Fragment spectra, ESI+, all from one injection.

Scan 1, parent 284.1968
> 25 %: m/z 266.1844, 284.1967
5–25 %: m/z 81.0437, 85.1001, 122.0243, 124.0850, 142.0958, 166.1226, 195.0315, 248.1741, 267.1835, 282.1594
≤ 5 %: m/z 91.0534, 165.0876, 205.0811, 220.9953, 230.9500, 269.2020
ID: Best ion formula, uncertain: C14H26N3O3+. (p = 0.60). Eluted at 0.8 min.
Fragment ions: 81.0437 C4H5N2+; 85.1001 C6H13+; 91.0534 C7H7+; 142.0958 C6H12N3O+; 166.1226 C10H16NO+; 248.1741 C14H22N3O+ (loss of 2 H2O); 266.1844 C14H24N3O2+ (loss of H2O); 284.1967 C14H26N3O3+ (precursor)

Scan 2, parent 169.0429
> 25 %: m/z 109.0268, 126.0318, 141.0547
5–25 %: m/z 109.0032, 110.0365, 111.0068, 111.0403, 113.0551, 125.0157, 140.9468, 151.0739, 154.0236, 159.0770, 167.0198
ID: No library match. Formula: undetermined. Eluted at 1.7 min.

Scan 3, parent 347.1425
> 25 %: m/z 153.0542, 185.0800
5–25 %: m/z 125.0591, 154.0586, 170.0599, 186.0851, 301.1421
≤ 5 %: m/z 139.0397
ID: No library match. Formula: undetermined. Fragments with one fitting formula: 153.0542 C8H9O3+, 125.0591 C7H9O2+. Eluted at 1.9 min.

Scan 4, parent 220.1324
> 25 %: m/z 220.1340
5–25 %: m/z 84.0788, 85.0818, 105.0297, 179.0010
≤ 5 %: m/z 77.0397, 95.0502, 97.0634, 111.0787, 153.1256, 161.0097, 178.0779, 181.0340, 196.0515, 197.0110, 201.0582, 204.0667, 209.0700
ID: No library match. Formula: undetermined. Eluted at 2.2 min.

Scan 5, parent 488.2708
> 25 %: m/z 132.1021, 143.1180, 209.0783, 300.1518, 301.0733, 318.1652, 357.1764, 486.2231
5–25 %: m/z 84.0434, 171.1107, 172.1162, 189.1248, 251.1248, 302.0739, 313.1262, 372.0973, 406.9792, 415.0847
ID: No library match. Formula: undetermined. Fragments with one fitting formula: 143.1180 C7H15N2O+, 132.1021 C6H14NO2+, 84.0434 C4H6NO+. Eluted at 2.2 min.

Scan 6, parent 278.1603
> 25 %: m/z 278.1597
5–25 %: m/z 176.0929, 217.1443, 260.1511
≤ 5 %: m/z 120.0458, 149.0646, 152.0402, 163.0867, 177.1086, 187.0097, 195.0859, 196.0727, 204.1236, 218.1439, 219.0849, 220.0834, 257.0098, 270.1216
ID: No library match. Formula: undetermined. Neutral losses: C3H9N to 219.0849. Eluted at 2.4 min.

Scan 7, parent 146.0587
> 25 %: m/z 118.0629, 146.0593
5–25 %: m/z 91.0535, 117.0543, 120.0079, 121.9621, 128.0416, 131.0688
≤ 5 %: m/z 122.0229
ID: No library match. Formula: undetermined. Neutral losses: CO to 118.0629. Fragments with one fitting formula: 117.0543 C5H9O3+, 91.0535 C7H7+. Eluted at 2.7 min.

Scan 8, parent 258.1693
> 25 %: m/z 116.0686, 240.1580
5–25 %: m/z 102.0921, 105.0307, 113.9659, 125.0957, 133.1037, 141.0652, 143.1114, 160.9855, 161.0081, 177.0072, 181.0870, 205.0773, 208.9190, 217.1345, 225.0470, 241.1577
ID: Composition C13H24NO4+; not identified further. Some main peaks are unassigned, so the spectrum may be mixed. Eluted at 2.8 min.

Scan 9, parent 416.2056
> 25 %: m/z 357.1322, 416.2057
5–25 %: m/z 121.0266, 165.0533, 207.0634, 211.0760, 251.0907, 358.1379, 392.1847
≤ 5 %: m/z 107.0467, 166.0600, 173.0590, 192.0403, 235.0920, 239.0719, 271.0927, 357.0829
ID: Best ion formula, uncertain: C23H30NO6+. (p = 0.55). Eluted at 3.0 min.
Fragment ions: 165.0533 C9H9O3+; 173.0590 C11H9O2+; 207.0634 C11H11O4+; 251.0907 C13H15O5+; 357.1322 C20H21O6+ (loss of C3H9N); 416.2057 C23H30NO6+ (precursor)

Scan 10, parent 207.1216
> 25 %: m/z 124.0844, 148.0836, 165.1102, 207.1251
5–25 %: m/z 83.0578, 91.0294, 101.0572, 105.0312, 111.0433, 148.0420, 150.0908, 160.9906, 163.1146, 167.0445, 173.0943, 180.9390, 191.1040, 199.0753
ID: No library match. Formula: undetermined. Neutral losses: C2H2O to 165.1102. Fragments with one fitting formula: 150.0908 C9H12NO+. Eluted at 3.0 min.

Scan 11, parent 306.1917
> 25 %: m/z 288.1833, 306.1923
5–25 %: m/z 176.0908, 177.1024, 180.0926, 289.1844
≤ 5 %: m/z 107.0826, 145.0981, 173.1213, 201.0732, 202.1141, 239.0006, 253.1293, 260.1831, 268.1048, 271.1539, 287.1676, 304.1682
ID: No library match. Formula: undetermined. Eluted at 3.1 min.

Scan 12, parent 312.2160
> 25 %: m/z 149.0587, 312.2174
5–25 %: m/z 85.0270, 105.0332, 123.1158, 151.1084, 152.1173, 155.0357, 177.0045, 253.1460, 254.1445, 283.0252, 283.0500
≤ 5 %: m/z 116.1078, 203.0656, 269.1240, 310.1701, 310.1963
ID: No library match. Formula: undetermined. Fragments with one fitting formula: 123.1158 C9H15+, 85.0270 C4H5O2+. Eluted at 3.3 min.

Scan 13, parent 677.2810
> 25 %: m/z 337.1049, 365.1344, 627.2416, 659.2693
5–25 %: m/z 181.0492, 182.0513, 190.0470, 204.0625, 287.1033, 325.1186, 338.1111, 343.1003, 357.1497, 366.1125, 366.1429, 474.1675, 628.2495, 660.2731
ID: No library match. Formula candidates: C38H42N2NaO8+ (score 0.13, explains 100%); C35H41N4O10+ (score 0.09, explains 95%). Neutral losses: H2O to 659.2693. Eluted at 3.4 min.

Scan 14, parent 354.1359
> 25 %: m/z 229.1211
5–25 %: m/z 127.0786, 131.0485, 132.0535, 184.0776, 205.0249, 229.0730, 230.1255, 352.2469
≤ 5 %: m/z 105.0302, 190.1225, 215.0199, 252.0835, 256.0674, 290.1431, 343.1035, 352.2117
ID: Best ion formula, uncertain: C17H24NO5S+. (p = 0.63). Eluted at 3.4 min.
Fragment ions: 131.0485 C9H7O+; 184.0776 C9H14NOS+; 190.1225 C12H16NO+; 229.1211 C15H17O2+; 252.0835 C16H14NS+

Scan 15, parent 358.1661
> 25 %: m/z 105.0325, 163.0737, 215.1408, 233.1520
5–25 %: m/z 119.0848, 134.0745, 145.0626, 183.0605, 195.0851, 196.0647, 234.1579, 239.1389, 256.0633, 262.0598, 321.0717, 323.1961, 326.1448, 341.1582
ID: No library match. Formula candidates: C20H25ClN3O+ (score 0.10, explains 71%). Fragments with one fitting formula: 119.0848 C9H11+. Eluted at 3.5 min.

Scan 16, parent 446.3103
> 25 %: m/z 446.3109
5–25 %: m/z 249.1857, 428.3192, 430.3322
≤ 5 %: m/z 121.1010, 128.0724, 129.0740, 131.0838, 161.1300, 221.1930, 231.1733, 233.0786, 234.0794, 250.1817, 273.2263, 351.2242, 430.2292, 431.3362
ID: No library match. Formula: undetermined. Fragments with one fitting formula: 121.1010 C9H13+. Eluted at 3.5 min.

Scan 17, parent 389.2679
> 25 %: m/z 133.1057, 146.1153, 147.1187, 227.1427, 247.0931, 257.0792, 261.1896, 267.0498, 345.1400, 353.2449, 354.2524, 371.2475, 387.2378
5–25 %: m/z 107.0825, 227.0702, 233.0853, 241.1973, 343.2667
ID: Best ion formula, uncertain: C24H37O4+. Eluted at 3.6 min.

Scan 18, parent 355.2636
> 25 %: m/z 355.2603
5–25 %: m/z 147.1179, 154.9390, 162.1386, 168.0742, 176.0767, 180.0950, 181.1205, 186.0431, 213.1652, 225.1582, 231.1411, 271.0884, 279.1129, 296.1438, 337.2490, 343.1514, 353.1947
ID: Composition C24H35O2+; not identified further. This scan alone may not settle the call. Eluted at 3.6 min.

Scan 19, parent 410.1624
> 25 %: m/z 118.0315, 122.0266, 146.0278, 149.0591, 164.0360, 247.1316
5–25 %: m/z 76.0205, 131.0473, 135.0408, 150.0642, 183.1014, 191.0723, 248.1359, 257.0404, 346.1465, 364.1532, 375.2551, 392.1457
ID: C20H28NO6S+; most likely C20H27NO6S as [M+H]+. No structure assigned. (p = 0.89). Eluted at 3.7 min.
Fragment ions: 76.0205 C2H6NS+; 118.0315 C4H8NOS+; 122.0266 C3H8NO2S+; 149.0591 C9H9O2+; 164.0360 C5H10NO3S+; 183.1014 C10H15O3+; 191.0723 C8H15O3S+; 247.1316 C15H19O3+; 346.1465 C19H24NO3S+ (loss of CH2O2 + H2O)

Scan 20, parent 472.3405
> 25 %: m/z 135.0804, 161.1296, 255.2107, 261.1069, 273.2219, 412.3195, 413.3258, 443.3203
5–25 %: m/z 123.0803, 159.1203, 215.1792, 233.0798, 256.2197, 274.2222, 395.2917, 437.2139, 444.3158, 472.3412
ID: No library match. Formula: undetermined. Fragments with one fitting formula: 135.0804 C9H11O+, 123.0803 C8H11O+. Eluted at 3.8 min.

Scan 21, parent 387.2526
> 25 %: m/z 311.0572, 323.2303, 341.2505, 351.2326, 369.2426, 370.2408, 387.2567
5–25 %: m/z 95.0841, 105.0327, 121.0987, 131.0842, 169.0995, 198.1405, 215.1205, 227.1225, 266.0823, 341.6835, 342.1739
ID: Composition C24H35O4+; not identified further. Eluted at 3.9 min.

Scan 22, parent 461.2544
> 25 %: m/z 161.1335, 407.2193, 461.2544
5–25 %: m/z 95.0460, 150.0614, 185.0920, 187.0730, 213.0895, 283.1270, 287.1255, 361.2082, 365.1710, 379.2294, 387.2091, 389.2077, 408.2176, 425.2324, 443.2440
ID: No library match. Formula: undetermined. Neutral losses: 2 H2O to 425.2324, 3 H2O to 407.2193. Eluted at 4.1 min.

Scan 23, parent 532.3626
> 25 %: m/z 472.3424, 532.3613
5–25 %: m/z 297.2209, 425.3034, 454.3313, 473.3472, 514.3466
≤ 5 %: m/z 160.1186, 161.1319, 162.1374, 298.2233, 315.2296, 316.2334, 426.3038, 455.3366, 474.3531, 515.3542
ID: Best ion formula, uncertain: C31H50NO6+. Eluted at 4.3 min.

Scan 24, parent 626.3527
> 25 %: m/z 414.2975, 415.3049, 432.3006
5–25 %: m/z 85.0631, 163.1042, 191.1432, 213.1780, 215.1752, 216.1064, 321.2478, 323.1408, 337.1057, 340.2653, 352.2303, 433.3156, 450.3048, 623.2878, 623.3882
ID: C32H52NO11+; most likely C32H51NO11 as [M+H]+. No structure assigned. Class: Steroids and steroid derivatives. (p = 0.87). Eluted at 4.3 min.
Fragment ions: 323.1408 C24H19O+; 337.1057 C20H17O5+; 352.2303 C16H34NO7+; 414.2975 C26H40NO3+; 415.3049 C23H43O6+; 432.3006 C30H40O2+•; 450.3048 C22H44NO8+
Chance of each structure for C32H51NO11 [M+H]+: Glycochenodeoxycholic acid 3-glucuronide, CC(CCC(=O)NCC(=O)O)C1CCC2C3C(O)CC4CC(OC5OC(C(=O)O)C(O)C(O)C5O)CCC4(C)C3CCC12C 29%; CC(CCC(=O)NCC(=O)O)C1CCC2C3CCC4CC(OC5OC(C(=O)O)C(O)C(O)C5O)CCC4(C)C3CC(O)C12C (in silico) 3%; something else 68%

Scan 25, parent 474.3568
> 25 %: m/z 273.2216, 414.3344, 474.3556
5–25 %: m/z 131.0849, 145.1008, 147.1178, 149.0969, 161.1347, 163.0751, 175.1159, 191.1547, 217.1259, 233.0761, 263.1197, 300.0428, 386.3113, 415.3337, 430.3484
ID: Best ion formula, uncertain: C29H48NO4+. Eluted at 4.3 min.

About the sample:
Species: Homo sapiens
Instrument: maXis
Preparation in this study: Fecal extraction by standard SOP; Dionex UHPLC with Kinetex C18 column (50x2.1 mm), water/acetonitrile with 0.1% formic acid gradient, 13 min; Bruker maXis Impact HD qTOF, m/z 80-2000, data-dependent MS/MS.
Material: feces
Project: Danone fermentation study
